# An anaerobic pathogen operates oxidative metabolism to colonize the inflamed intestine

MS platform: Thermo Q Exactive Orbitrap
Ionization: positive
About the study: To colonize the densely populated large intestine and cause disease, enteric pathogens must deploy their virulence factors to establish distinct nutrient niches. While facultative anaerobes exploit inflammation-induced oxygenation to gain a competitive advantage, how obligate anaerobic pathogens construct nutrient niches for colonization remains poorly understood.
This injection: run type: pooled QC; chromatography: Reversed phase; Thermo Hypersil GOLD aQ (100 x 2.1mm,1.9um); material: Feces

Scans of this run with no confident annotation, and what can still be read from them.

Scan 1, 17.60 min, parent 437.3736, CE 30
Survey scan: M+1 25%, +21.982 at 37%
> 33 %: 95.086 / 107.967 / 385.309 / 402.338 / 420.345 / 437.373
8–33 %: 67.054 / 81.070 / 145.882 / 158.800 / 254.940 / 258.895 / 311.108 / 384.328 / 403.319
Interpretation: Best ion formula, uncertain: C26H49N2O3+.

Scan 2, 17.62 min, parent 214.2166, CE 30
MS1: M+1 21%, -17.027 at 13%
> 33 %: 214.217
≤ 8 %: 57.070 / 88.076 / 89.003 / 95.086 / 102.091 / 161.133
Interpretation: [M+H]+ of C13H27NO; a weak lead is Tridecanamide, CCCCCCCCCCCCC(N)=O or something close to it. Estimated probability 0.65.
Assigned peaks: 214.217 precursor | 102.091 C5H12NO+ | 95.086 C7H11+ | 88.076 C4H10NO+ | 57.070 C4H9+
Candidates for C13H27NO [M+H]+, with the chance of each: Tridecanamide, CCCCCCCCCCCCC(N)=O, p=65% | not listed, p=35%

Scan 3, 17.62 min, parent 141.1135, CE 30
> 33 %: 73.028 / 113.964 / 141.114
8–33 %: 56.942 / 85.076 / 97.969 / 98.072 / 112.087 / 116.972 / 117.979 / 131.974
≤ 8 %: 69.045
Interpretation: Composition C6H13N4+; not identified further. Some main peaks are unassigned, so the spectrum may be mixed. The spectrum may be mixed.

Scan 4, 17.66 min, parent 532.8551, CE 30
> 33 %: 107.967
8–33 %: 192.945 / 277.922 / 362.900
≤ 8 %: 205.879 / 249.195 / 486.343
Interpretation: Likely inorganic or metal-containing ion. Estimated probability 0.80.

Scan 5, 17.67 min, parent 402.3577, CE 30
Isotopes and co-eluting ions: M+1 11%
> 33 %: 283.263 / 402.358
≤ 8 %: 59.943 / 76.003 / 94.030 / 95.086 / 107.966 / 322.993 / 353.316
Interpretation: Best ion formula, uncertain: C23H48NO4+. Estimated probability 0.51.
Assigned peaks: 402.358 precursor | 283.263 C18H35O2+ | 95.086 C7H11+

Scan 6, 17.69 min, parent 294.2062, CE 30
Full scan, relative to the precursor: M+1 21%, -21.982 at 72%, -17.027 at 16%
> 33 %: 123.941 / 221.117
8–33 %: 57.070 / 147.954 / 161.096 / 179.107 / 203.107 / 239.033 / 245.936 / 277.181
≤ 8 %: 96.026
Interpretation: C17H28NO3+; most likely C17H24O3 as [M+NH4]+. No structure assigned. Estimated probability 0.73.
Assigned peaks: 277.181 C17H25O3+ | 221.117 C13H17O3+ | 179.107 C11H15O2+ | 161.096 C11H13O+ | 57.070 C4H9+

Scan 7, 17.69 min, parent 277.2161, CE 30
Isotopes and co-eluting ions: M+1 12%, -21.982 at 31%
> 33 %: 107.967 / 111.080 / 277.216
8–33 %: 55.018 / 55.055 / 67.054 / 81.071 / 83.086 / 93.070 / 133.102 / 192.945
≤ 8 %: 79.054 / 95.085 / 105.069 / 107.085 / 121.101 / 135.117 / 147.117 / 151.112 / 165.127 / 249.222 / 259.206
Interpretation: Composition C18H29O2+; not identified further. This scan alone may not settle the call.

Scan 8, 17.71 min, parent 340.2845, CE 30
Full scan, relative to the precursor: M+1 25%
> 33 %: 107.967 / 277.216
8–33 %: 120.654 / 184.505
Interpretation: Best ion formula, uncertain: C20H38NO3+. Some main peaks are unassigned, so the spectrum may be mixed.

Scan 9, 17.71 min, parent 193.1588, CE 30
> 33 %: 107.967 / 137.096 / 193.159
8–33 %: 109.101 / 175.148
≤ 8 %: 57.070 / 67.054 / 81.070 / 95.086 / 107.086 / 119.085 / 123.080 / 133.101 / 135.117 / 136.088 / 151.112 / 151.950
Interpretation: Composition C13H21O+; not identified further. The spectrum may be mixed.

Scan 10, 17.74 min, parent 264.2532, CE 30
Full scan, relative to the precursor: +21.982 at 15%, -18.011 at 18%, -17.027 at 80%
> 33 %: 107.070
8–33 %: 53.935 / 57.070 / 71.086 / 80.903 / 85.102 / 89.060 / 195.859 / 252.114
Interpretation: [M+NH4]+ of C14H30O3; a weak lead is 2-(2-decoxyethoxy)ethanol, CCCCCCCCCCOCCOCCO or something close to it. Likely class: Organooxygen compounds. Estimated probability 0.64.
Assigned peaks: 107.070 C4H11O3+ | 85.102 C6H13+ | 71.086 C5H11+ | 57.070 C4H9+
Candidates for C14H30O3 [M+NH4]+, with the chance of each: 2-(2-decoxyethoxy)ethanol, CCCCCCCCCCOCCOCCO, p=64% | 2-[2-(8-methylnonoxy)ethoxy]ethanol, CC(C)CCCCCCCOCCOCCO, p=7% | not listed, p=29%

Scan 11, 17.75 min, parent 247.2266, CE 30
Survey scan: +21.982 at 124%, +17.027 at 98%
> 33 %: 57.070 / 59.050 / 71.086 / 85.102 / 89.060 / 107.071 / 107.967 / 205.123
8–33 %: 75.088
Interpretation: [M+H]+ of C14H30O3; a weak lead is 2-(2-decoxyethoxy)ethanol, CCCCCCCCCCOCCOCCO or something close to it. Likely class: Organooxygen compounds. Estimated probability 0.66.
Assigned peaks: 107.071 C4H11O3+ | 85.102 C6H13+ | 71.086 C5H11+ | 59.050 C3H7O+ | 57.070 C4H9+
Candidates for C14H30O3 [M+H]+, with the chance of each: 2-(2-decoxyethoxy)ethanol, CCCCCCCCCCOCCOCCO, p=66% | not listed, p=34%

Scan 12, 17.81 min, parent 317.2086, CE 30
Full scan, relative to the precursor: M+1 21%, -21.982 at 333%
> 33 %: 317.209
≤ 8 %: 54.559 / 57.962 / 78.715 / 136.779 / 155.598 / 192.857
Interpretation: Composition C18H30NaO3+; not identified further. This ion alone may not settle the call.

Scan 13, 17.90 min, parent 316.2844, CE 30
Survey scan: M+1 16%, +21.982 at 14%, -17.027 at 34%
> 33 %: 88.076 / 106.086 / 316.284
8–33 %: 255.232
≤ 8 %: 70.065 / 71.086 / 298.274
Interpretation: [M+H]+ of C18H37NO3; a weak lead is N,N-bis(2-hydroxyethyl)tetradecanamide, CCCCCCCCCCCCCC(=O)N(CCO)CCO or something close to it. Estimated probability 0.62.
Assigned peaks: 316.284 precursor | 255.232 C16H31O2+ | 106.086 C4H12NO2+ | 88.076 C4H10NO+ | 70.065 C4H8N+
Candidates for C18H37NO3 [M+H]+, with the chance of each: N,N-bis(2-hydroxyethyl)tetradecanamide, CCCCCCCCCCCCCC(=O)N(CCO)CCO, p=62% | not listed, p=38%

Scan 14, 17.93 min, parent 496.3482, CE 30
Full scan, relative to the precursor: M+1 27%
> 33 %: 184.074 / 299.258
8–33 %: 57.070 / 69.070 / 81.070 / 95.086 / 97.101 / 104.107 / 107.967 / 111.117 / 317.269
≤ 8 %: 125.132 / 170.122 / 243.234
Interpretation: Fragments with one fitting formula: 125.132 C9H17+, 111.117 C8H15+, 104.107 C5H14NO+, 97.101 C7H13+, 95.086 C7H11+, 81.070 C6H9+, 69.070 C5H9+, 57.070 C4H9+.

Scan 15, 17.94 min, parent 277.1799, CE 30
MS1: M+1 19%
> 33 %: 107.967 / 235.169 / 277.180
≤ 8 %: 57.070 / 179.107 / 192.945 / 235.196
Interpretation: Best ion formula, uncertain: C17H25O3+. Estimated probability 0.60.
Assigned peaks: 277.180 precursor | 235.169 C15H23O2+ | 179.107 C11H15O2+ | 57.070 C4H9+
Candidates for C17H24O3 [M+H]+, with the chance of each: (2,6-ditert-butyl-4-formylphenyl) acetate, CC(=O)Oc1c(C(C)(C)C)cc(C=O)cc1C(C)(C)C, p=32% | not listed, p=68%
